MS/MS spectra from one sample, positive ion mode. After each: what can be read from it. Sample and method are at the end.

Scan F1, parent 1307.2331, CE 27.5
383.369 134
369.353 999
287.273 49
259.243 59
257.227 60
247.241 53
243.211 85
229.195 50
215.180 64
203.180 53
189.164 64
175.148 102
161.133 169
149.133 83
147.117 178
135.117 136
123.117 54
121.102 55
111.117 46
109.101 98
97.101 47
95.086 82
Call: Small ions: 149.133 C11H17+, 147.117 C11H15+, 123.117 C9H15+, 109.101 C8H13+, 95.086 C7H11+. RT = 22.0 min

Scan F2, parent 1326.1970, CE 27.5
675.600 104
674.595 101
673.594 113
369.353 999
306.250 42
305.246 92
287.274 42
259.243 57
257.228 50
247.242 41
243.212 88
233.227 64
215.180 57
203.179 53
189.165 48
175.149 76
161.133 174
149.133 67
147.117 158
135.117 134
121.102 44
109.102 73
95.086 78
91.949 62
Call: Best ion formula, uncertain: C90H156NaO4+. What was isolated is the M+2 isotope of that ion. The spectrum may be mixed. RT = 22.1 min

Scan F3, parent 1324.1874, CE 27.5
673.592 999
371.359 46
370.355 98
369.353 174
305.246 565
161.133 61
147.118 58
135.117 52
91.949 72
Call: Best ion formula, uncertain: C90H156NaO4+. Much of the strong signal is not assigned to this ion. RT = 22.0 min

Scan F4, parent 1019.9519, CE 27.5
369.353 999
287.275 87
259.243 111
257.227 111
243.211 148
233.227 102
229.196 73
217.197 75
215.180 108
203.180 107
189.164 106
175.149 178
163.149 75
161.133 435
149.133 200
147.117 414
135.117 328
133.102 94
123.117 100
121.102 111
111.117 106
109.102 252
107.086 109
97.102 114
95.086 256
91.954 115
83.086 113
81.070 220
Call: Small ions: 163.149 C12H19+, 149.133 C11H17+, 147.117 C11H15+, 135.117 C10H15+, 133.102 C10H13+, 123.117 C9H15+, 121.102 C9H13+, 111.117 C8H15+, 109.102 C8H13+, 107.086 C8H11+, 97.102 C7H13+, 95.086 C7H11+, 83.086 C6H11+, 81.070 C6H9+. RT = 22.0 min

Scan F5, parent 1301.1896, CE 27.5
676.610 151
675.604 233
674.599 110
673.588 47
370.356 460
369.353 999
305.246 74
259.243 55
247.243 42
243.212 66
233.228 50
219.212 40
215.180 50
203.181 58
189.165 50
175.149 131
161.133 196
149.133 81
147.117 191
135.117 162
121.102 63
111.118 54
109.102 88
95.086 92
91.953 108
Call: Small ions: 161.133 C12H17+, 149.133 C11H17+, 147.117 C11H15+, 135.117 C10H15+, 121.102 C9H13+, 111.118 C8H15+, 109.102 C8H13+, 95.086 C7H11+. The spectrum may be mixed. RT = 22.1 min

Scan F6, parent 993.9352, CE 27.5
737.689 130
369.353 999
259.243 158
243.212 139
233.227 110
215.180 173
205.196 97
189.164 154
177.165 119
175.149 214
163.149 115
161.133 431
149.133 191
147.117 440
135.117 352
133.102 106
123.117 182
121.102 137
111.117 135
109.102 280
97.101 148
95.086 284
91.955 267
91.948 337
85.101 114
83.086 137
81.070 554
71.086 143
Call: Small ions: 161.133 C12H17+, 135.117 C10H15+, 133.102 C10H13+, 121.102 C9H13+, 111.117 C8H15+, 109.102 C8H13+, 97.101 C7H13+, 95.086 C7H11+, 85.101 C6H13+, 83.086 C6H11+, 81.070 C6H9+, 71.086 C5H11+. RT = 22.1 min

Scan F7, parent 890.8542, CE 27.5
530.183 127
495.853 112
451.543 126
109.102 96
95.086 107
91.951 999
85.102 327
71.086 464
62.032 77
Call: Best ion formula, uncertain: C57H112NO5+. This scan alone may not settle the call. Much of the strong signal is not assigned to this ion. RT = 22.0 min

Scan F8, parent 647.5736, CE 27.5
647.573 267 C43H76NaO2+ precursor
279.231 408
143.830 167
121.102 211 C9H13+
104.080 171
98.910 193
97.102 250 C7H13+
95.086 269 C7H11+
91.953 999
85.102 301 C6H13+
81.070 176 C6H9+
71.086 407 C5H11+
69.070 189 C5H9+
57.071 480 C4H9+
Call: Best ion formula, uncertain: C43H76NaO2+. RT = 22.1 min

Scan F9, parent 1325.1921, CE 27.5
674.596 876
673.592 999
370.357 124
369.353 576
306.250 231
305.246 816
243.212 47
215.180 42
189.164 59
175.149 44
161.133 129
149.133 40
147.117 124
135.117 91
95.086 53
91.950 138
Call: Best ion formula, uncertain: C90H156NaO4+. What was isolated is the M+1 isotope of that ion. RT = 22.0 min

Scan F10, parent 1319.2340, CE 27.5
369.353 999 C27H45+
287.274 48 C21H35+
259.243 57 C19H31+
257.227 50 C19H29+
243.212 89 C18H27+
233.227 50 C17H29+
229.196 42 C17H25+
215.180 49 C16H23+
203.180 56 C15H23+
189.165 42 C14H21+
175.149 88 C13H19+
161.133 155 C12H17+
149.133 61 C11H17+
147.117 167 C11H15+
135.117 102 C10H15+
121.102 41 C9H13+
109.102 79 C8H13+
95.086 79 C7H11+
Call: Likely the lipid CE 18:1 (C45H78O2, [2M+NH4]+). Another ion of the same compound would help confirm this. RT = 22.0 min

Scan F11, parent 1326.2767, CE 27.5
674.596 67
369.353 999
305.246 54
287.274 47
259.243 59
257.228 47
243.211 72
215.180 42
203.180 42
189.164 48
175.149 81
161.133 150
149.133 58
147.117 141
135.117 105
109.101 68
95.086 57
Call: Small ions: 161.133 C12H17+, 147.117 C11H15+, 135.117 C10H15+, 109.101 C8H13+, 95.086 C7H11+. RT = 22.0 min

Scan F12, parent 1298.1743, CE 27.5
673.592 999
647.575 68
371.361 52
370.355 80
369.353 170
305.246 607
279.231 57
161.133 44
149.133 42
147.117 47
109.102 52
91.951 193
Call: The ion is C90H153O4+. Another ion of the same compound would help confirm this. Much of the strong signal is not assigned to this ion. RT = 22.1 min

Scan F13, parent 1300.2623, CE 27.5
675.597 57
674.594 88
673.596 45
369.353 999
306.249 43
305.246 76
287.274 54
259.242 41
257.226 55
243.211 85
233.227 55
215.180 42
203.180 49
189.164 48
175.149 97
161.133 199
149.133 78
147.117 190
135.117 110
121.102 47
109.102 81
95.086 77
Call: Small ions: 161.133 C12H17+, 149.133 C11H17+, 147.117 C11H15+, 135.117 C10H15+, 109.102 C8H13+, 95.086 C7H11+. RT = 22.0 min

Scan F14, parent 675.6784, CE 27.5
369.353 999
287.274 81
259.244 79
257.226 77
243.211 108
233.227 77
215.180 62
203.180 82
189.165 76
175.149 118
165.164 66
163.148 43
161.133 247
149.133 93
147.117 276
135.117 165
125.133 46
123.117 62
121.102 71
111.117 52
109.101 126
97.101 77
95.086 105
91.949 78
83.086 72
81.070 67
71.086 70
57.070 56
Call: Tentative formulas, best first: C49H87+ (96% of fragment height). Top candidate: [M+H]+ of C49H86. Assuming C49H87+: main product ions: 369.353 C27H45+, 287.274 C21H35+, 259.244 C19H31+, 257.226 C19H29+, 243.211 C18H27+, 233.227 C17H29+, 215.180 C16H23+, 203.180 C15H23+, 189.165 C14H21+, 175.149 C13H19+, 165.164 C12H21+, 163.148 C12H19+, 161.133 C12H17+, 149.133 C11H17+, 147.117 C11H15+, 135.117 C10H15+, 125.133 C9H17+, 123.117 C9H15+, 121.102 C9H13+, 111.117 C8H15+, 109.101 C8H13+, 97.101 C7H13+, 95.086 C7H11+, 83.086 C6H11+, 81.070 C6H9+, 71.086 C5H11+, 57.070 C4H9+. RT = 22.0 min

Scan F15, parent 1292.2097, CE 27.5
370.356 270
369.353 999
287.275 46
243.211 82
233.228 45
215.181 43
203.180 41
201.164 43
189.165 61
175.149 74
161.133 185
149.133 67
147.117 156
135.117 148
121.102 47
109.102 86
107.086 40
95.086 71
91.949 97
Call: Small ions: 161.133 C12H17+, 135.117 C10H15+, 109.102 C8H13+, 95.086 C7H11+. RT = 22.1 min

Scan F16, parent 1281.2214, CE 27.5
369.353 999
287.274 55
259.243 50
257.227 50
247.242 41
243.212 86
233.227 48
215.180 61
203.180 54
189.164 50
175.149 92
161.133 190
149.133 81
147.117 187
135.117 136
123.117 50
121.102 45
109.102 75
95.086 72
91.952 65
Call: Small ions: 161.133 C12H17+, 149.133 C11H17+, 147.117 C11H15+, 135.117 C10H15+, 123.117 C9H15+, 109.102 C8H13+, 95.086 C7H11+. RT = 22.1 min

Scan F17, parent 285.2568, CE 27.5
285.259 999 C21H33+ precursor
229.196 48 C17H25+ (C4H8 lost)
225.044 57
215.181 37 C16H23+ (C5H10 lost)
203.180 64 C15H23+ (C6H10 lost)
201.165 29 C15H21+ (C6H12 lost)
189.165 88 C14H21+ (C7H12 lost)
187.148 26 C14H19+ (C7H14 lost)
175.149 106 C13H19+ (C8H14 lost)
173.134 53 C13H17+ (C8H16 lost)
163.149 42 C12H19+ (C9H14 lost)
161.133 65 C12H17+ (C9H16 lost)
159.118 41 C12H15+ (C9H18 lost)
149.133 58 C11H17+ (C10H16 lost)
147.117 56 C11H15+ (C10H18 lost)
145.102 44 C11H13+ (C10H20 lost)
135.117 83 C10H15+ (C11H18 lost)
133.102 40 C10H13+ (C11H20 lost)
123.117 42 C9H15+ (C12H18 lost)
121.102 45 C9H13+ (C12H20 lost)
109.102 52 C8H13+ (C13H20 lost)
105.070 34 C8H9+ (C13H24 lost)
95.086 90 C7H11+ (C14H22 lost)
93.070 28 C7H9+ (C14H24 lost)
91.952 153
81.070 62 C6H9+
69.070 24 C5H9+
57.070 27 C4H9+
Call: The ion is C21H33+. This scan alone may not settle the call. RT = 22.0 min.
Candidates, with the chance of each: pregnanediol, CC(O)C1CCC2C3CCC4CC(O)CCC4(C)C3CCC12C as [M+H-2H2O]+ (0.30); C=C1CCC(=CC=C2CCCC3(C)C(C)CCC23)CC1C as [M+H]+ (0.05); bolasterone m, CC1CC2CC(O)CCC2(C)C2CCC3(C)C(CCC3(C)O)C12 as [M+H-2H2O]+ (0.03); not listed (0.62)

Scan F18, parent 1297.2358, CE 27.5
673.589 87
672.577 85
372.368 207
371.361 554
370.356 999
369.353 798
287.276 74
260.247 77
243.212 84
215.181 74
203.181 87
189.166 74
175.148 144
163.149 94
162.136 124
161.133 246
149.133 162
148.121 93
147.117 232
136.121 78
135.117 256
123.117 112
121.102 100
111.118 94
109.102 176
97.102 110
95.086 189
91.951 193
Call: Small ions: 163.149 C12H19+, 161.133 C12H17+, 149.133 C11H17+, 147.117 C11H15+, 135.117 C10H15+, 123.117 C9H15+, 121.102 C9H13+, 111.118 C8H15+, 109.102 C8H13+, 97.102 C7H13+, 95.086 C7H11+. RT = 22.1 min

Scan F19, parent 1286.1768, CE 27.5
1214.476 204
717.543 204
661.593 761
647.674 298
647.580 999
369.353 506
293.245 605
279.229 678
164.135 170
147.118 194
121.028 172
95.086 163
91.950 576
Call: Small ions: 147.118 C11H15+, 95.086 C7H11+. RT = 22.1 min

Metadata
Source: Mus musculus
Instrument: Thermo Q Exactive Orbitrap
Medium: linoleic acid-enriched diet
Material: blood plasma
Treatment: vehicle
Sample metadata: diet: LA; chromatography: Reversed phase; Thermo Acclaim C30 (150 x 2.1mm,3um); sample source: Plasma
Data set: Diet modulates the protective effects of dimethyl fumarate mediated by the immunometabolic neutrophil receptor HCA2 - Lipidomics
